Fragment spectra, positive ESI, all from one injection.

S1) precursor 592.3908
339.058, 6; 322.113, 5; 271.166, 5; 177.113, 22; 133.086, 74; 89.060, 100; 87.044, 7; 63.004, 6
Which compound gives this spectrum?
C26H58NO13+; most likely C26H54O13 as [M+NH4]+. No structure assigned. Class: Organooxygen compounds. (p = 0.75). Elutes at 178 s.
Candidates for C26H54O13 [M+NH4]+, with the chance of each: CCOCCOCCOCCOCCOCCOCCOCCOCCOCCOCCOCCOCCO, p=43%; OCCOCCOCCOCCOCCOCCCCOCCOCCOCCOCCOCCOCCO, p=5%; something else, p=52%
Peaks: 322.113 C12H20NO9+; 177.113 C8H17O4+; 133.086 C6H13O3+; 89.060 C4H9O2+; 87.044 C4H7O2+

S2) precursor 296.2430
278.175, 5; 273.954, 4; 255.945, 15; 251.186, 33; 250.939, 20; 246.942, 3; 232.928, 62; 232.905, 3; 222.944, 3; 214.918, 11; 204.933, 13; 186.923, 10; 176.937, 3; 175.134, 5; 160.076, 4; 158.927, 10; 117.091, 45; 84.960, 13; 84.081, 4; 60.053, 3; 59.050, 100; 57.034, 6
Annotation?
C14H34NO5+; most likely C14H30O5 as [M+NH4]+. No structure assigned. (p = 0.75). Elutes at 178 s.
Candidates for C14H30O5 [M+NH4]+, with the chance of each: CCOCC(C)OCC(C)OCC(C)OCC(C)O, p=39%; 2-[2-[2-(2-ethoxypropoxy)propoxy]propoxy]propan-1-ol, CCOC(C)COC(C)COC(C)COC(C)CO, p=23%; something else, p=38%
Peaks: 251.186 C12H27O5+ (C2H7N lost); 117.091 C6H13O2+; 59.050 C3H7O+; 57.034 C3H5O+

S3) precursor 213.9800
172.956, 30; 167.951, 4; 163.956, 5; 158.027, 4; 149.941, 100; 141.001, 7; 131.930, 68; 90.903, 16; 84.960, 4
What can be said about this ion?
Likely inorganic or metal-containing ion. (p = 0.80). Elutes at 179 s.

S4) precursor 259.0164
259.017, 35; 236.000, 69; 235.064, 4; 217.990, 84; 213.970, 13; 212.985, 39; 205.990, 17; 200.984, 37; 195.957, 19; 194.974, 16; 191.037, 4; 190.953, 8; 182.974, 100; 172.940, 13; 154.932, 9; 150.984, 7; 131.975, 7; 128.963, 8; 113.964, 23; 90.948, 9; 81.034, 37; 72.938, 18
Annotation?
Likely inorganic or metal-containing ion. (p = 0.80). Elutes at 179 s.

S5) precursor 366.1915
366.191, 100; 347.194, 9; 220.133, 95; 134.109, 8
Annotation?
Tentative composition C19H28NO6+. A better scan would help confirm this. (p = 0.88). Elutes at 180 s.
Peaks: 366.191 C19H28NO6+ (precursor); 220.133 C13H18NO2+

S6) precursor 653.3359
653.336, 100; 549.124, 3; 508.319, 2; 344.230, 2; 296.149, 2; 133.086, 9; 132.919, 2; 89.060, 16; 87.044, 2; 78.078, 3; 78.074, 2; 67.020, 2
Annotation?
C28H54NaO15+; most likely C28H54O15 as [M+Na]+. No structure assigned. Another ion of the same compound would help confirm this. (p = 0.90). Elutes at 180 s.
Peaks: 653.336 C28H54NaO15+ (precursor); 133.086 C6H13O3+; 89.060 C4H9O2+; 87.044 C4H7O2+

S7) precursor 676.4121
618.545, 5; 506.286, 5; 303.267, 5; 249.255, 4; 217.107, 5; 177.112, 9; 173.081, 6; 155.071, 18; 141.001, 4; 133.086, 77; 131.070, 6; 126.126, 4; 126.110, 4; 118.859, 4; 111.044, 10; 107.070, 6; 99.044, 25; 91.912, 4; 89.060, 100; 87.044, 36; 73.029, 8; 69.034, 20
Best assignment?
Tentative composition C30H62NO15+. (p = 0.59). Elutes at 180 s.
Candidates for C30H58O15 [M+NH4]+, with the chance of each: CCOCCOCCOCCOCCOCCOC1COC2C(OCCOCCOCCOCCOCCOCCO)COC12 (in silico), p=12%; something else, p=88%
Peaks: 217.107 C10H17O5+; 177.112 C8H17O4+; 173.081 C8H13O4+; 155.071 C8H11O3+; 133.086 C6H13O3+; 131.070 C6H11O3+; 111.044 C6H7O2+; 107.070 C4H11O3+; 99.044 C5H7O2+; 89.060 C4H9O2+; 87.044 C4H7O2+; 73.029 C3H5O2+; 69.034 C4H5O+

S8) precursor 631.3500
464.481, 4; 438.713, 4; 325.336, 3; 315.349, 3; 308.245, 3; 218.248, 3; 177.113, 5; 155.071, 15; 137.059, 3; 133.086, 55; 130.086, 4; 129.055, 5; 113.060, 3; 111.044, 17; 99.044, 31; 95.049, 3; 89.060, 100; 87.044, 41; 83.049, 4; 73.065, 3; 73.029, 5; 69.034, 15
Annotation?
C28H55O15+; most likely C28H54O15 as [M+H]+. No structure assigned. (p = 0.85). Elutes at 181 s.
Candidates for C28H54O15 [M+H]+, with the chance of each: OCCOCCOCCOCCOCCOCCOC1COC2C(OCCOCCOCCOCCOCCO)COC12 (in silico), p=17%; something else, p=83%
Peaks: 177.113 C8H17O4+; 155.071 C8H11O3+; 133.086 C6H13O3+; 129.055 C6H9O3+; 111.044 C6H7O2+; 99.044 C5H7O2+; 89.060 C4H9O2+; 87.044 C4H7O2+; 83.049 C5H7O+; 73.029 C3H5O2+; 69.034 C4H5O+

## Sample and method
Source: Mus musculus
Mass spectrometer: Q Exactive
Extract: methanol-water (4:1)
Treatment: sleep deprivation
Strain: C57BL/6N
Material: serum
Method: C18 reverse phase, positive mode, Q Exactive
Study: ONR Primary - plasma
MassIVE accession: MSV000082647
